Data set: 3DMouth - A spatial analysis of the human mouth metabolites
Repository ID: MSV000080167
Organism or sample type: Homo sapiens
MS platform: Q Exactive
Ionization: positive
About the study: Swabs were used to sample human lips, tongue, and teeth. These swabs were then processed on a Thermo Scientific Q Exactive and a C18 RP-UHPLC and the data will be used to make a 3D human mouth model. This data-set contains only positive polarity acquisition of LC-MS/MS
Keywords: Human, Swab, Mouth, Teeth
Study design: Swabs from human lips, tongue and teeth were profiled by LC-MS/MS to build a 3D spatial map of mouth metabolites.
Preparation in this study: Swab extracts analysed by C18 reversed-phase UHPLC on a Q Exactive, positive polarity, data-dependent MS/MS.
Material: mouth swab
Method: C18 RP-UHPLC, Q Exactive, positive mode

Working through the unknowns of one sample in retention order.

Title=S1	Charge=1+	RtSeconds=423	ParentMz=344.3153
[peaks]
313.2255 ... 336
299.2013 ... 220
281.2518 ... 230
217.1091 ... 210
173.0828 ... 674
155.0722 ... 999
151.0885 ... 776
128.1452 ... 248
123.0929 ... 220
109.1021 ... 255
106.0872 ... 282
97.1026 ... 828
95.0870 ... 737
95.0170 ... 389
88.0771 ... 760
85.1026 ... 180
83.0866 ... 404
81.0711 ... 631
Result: The ion is C20H42NO3+. A better scan would help confirm this.

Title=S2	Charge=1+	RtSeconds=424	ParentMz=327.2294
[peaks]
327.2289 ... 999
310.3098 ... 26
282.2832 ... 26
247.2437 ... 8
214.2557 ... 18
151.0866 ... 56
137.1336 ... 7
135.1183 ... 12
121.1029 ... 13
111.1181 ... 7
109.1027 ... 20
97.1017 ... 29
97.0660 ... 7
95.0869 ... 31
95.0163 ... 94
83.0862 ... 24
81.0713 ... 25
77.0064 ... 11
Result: Ion formula probably C20H32NaO2+. A better scan would help confirm this.

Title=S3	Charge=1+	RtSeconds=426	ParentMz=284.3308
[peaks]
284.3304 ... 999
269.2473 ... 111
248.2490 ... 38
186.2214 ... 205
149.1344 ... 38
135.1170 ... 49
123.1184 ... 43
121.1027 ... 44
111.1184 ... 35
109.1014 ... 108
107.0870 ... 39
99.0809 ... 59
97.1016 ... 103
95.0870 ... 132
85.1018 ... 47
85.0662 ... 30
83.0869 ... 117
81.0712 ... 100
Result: The ion is C19H42N+. A better scan would help confirm this.

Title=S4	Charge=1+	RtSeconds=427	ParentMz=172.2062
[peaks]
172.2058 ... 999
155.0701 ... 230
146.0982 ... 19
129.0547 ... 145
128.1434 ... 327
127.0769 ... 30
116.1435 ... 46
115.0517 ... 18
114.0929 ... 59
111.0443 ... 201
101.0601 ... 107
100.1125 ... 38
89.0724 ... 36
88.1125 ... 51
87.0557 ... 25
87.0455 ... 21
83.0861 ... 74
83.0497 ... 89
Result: Ion formula probably C11H26N+. The call may need more than this one scan.

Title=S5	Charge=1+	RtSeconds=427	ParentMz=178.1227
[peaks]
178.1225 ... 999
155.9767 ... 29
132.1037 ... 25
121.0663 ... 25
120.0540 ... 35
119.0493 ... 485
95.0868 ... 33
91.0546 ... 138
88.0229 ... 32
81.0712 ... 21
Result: The ion is C11H16NO+. A better scan would help confirm this. Estimated probability 0.98.
Peak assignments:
m/z 178.1225 C11H16NO+ (precursor)
m/z 121.0663 C8H9O+
m/z 119.0493 C8H7O+
m/z 95.0868 C7H11+
m/z 91.0546 C7H7+
m/z 81.0712 C6H9+

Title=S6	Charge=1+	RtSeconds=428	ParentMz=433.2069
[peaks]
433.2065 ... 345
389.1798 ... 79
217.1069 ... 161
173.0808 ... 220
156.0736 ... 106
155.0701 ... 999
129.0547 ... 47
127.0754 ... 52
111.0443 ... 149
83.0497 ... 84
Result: [M+H]+ of C20H32O10; best candidate, uncertain: 1,4,7,14,17,20-hexaoxacyclohexacosane-8,13,21,26-tetrone, O=C1CCCCC(=O)OCCOCCOC(=O)CCCCC(=O)OCCOCCO1. Class: Carboxylic acids and derivatives. Estimated probability 0.67.
Structure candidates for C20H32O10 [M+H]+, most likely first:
1,4,7,14,17,20-hexaoxacyclohexacosane-8,13,21,26-tetrone, O=C1CCCCC(=O)OCCOCCOC(=O)CCCCC(=O)OCCOCCO1 (67%)
other (33%)
Peak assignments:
m/z 433.2065 C20H33O10+ (precursor)
m/z 389.1798 C18H29O9+
m/z 217.1069 C10H17O5+
m/z 173.0808 C8H13O4+
m/z 155.0701 C8H11O3+
m/z 129.0547 C6H9O3+
m/z 127.0754 C7H11O2+
m/z 111.0443 C6H7O2+
m/z 83.0497 C5H7O+

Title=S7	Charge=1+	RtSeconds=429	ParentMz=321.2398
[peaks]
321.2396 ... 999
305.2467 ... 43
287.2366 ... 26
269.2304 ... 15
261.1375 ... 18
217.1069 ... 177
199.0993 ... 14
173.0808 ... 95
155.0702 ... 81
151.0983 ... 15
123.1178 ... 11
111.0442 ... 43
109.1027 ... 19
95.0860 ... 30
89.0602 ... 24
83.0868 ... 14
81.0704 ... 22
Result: Ion formula probably C18H34NaO3+. A better scan would help confirm this.

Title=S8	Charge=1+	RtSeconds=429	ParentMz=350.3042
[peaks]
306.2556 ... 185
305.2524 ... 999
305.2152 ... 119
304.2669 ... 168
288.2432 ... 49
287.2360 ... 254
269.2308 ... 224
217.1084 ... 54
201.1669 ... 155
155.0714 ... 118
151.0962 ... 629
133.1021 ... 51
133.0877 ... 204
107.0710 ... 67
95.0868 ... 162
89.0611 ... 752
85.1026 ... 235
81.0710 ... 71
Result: Ion formula probably C22H40NO2+. A better scan would help confirm this.

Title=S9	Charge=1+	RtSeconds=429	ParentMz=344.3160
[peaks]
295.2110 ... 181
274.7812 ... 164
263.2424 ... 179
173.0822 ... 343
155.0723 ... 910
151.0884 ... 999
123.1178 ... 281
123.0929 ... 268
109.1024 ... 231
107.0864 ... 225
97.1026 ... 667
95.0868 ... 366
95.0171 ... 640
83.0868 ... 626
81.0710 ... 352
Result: Ion formula probably C20H42NO3+. A better scan would help confirm this.

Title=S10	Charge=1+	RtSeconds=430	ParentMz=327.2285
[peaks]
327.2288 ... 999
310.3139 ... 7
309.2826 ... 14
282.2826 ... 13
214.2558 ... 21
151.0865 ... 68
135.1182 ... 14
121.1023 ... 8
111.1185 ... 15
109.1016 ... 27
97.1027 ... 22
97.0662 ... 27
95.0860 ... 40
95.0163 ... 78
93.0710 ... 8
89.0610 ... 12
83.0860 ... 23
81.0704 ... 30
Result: Ion formula probably C20H32NaO2+. A better scan would help confirm this. Estimated probability 0.70.
Peak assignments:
m/z 327.2288 C20H32NaO2+ (precursor)
m/z 135.1182 C10H15+
m/z 121.1023 C9H13+
m/z 111.1185 C8H15+
m/z 109.1016 C8H13+
m/z 97.1027 C7H13+
m/z 97.0662 C6H9O+
m/z 95.0860 C7H11+
m/z 93.0710 C7H9+
m/z 83.0860 C6H11+
m/z 81.0704 C6H9+

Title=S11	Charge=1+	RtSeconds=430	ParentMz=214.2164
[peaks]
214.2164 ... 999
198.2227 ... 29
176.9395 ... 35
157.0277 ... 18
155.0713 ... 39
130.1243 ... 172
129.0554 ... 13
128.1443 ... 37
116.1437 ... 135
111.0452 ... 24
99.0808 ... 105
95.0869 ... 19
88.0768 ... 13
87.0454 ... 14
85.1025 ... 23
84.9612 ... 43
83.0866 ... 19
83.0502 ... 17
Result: Ion formula probably C13H28NO+. The call may need more than this one scan. Estimated probability 0.61.
Peak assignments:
m/z 214.2164 C13H28NO+ (precursor)
m/z 130.1243 C7H16NO+
m/z 128.1443 C8H18N+
m/z 116.1437 C7H18N+
m/z 99.0808 C6H11O+
m/z 95.0869 C7H11+
m/z 88.0768 C4H10NO+
m/z 85.1025 C6H13+
m/z 83.0866 C6H11+
m/z 83.0502 C5H7O+

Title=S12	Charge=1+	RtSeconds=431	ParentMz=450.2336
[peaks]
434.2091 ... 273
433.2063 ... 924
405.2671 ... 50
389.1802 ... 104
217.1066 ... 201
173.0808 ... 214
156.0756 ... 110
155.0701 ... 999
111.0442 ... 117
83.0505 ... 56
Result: [M+NH4]+ of C20H32O10, probably 1,4,7,14,17,20-hexaoxacyclohexacosane-8,13,21,26-tetrone, O=C1CCCCC(=O)OCCOCCOC(=O)CCCCC(=O)OCCOCCO1. Class: Carboxylic acids and derivatives. Estimated probability 0.74.
Structure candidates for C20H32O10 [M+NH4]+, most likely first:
1,4,7,14,17,20-hexaoxacyclohexacosane-8,13,21,26-tetrone, O=C1CCCCC(=O)OCCOCCOC(=O)CCCCC(=O)OCCOCCO1 (74%)
other (26%)
Peak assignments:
m/z 433.2063 C20H33O10+
m/z 389.1802 C18H29O9+
m/z 217.1066 C10H17O5+
m/z 173.0808 C8H13O4+
m/z 155.0701 C8H11O3+
m/z 111.0442 C6H7O2+
m/z 83.0505 C5H7O+

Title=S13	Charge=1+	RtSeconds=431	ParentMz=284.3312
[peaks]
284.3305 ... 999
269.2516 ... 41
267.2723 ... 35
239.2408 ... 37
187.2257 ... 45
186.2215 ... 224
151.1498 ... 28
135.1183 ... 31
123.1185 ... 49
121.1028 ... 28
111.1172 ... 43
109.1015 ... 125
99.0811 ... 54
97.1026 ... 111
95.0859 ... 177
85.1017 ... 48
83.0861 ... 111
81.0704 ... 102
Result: The ion is C19H42N+. A better scan would help confirm this.

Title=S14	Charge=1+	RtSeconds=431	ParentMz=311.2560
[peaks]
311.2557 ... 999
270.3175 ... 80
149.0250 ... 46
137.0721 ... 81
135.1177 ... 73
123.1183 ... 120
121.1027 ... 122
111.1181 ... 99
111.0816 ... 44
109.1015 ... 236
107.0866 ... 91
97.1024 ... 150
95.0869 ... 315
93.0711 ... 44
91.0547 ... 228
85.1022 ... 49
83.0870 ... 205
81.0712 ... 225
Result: Ion formula probably C17H36NaO3+. Estimated probability 0.56.
Peak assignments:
m/z 311.2557 C17H36NaO3+ (precursor)
m/z 135.1177 C10H15+
m/z 123.1183 C9H15+
m/z 121.1027 C9H13+
m/z 111.1181 C8H15+
m/z 111.0816 C7H11O+
m/z 109.1015 C8H13+
m/z 107.0866 C8H11+
m/z 97.1024 C7H13+
m/z 95.0869 C7H11+
m/z 93.0711 C7H9+
m/z 85.1022 C6H13+
m/z 83.0870 C6H11+
m/z 81.0712 C6H9+

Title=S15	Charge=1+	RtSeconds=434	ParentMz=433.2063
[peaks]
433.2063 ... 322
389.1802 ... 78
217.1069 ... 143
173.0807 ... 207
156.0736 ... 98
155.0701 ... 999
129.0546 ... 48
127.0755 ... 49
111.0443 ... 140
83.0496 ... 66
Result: [M+H]+ of C20H32O10; best candidate, uncertain: 1,4,7,14,17,20-hexaoxacyclohexacosane-8,13,21,26-tetrone, O=C1CCCCC(=O)OCCOCCOC(=O)CCCCC(=O)OCCOCCO1. Class: Carboxylic acids and derivatives. Estimated probability 0.67.
Structure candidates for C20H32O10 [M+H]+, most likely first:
1,4,7,14,17,20-hexaoxacyclohexacosane-8,13,21,26-tetrone, O=C1CCCCC(=O)OCCOCCOC(=O)CCCCC(=O)OCCOCCO1 (67%)
other (33%)
Peak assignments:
m/z 433.2063 C20H33O10+ (precursor)
m/z 389.1802 C18H29O9+
m/z 217.1069 C10H17O5+
m/z 173.0807 C8H13O4+
m/z 155.0701 C8H11O3+
m/z 129.0546 C6H9O3+
m/z 127.0755 C7H11O2+
m/z 111.0443 C6H7O2+
m/z 83.0496 C5H7O+
